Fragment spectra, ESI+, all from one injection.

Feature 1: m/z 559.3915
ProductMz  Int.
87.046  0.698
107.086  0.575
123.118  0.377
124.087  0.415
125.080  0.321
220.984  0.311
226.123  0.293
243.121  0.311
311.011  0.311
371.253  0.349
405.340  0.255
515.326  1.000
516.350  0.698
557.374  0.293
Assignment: Fragments with one fitting formula: 124.087 C6H10N3+, 123.118 C9H15+, 107.086 C8H11+. Formula: undetermined. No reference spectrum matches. tR 9.8 min.

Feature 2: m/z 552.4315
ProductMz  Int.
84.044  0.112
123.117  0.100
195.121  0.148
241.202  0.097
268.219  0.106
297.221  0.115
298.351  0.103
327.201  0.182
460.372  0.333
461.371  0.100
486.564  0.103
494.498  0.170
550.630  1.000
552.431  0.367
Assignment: Fragments with one fitting formula: 123.117 C9H15+, 84.044 C4H6NO+. Formula: undetermined. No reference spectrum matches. tR 9.8 min.

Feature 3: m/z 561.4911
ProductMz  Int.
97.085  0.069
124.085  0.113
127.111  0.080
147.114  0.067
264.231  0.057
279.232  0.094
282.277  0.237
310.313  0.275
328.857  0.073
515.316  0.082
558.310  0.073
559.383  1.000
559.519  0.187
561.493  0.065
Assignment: Ion formula C36H65O4+; adduct and structure open. A better scan would help confirm this. Much of the strong signal is not assigned to this ion. tR 9.9 min.

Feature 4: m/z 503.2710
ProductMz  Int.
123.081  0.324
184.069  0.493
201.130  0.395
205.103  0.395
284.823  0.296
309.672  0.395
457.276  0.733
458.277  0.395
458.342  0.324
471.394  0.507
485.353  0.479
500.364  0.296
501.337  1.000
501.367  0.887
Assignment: Fragments with one fitting formula: 123.081 C8H11O+. Formula: undetermined. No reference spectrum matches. tR 10.0 min.

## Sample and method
Source: Homo sapiens
Instrument: maXis impact HD
Extract: 90% ethanol-water
Method: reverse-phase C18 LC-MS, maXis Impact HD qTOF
Material: stool (fecal swab)
Title: American Gut Phase 1 - Metabolomics
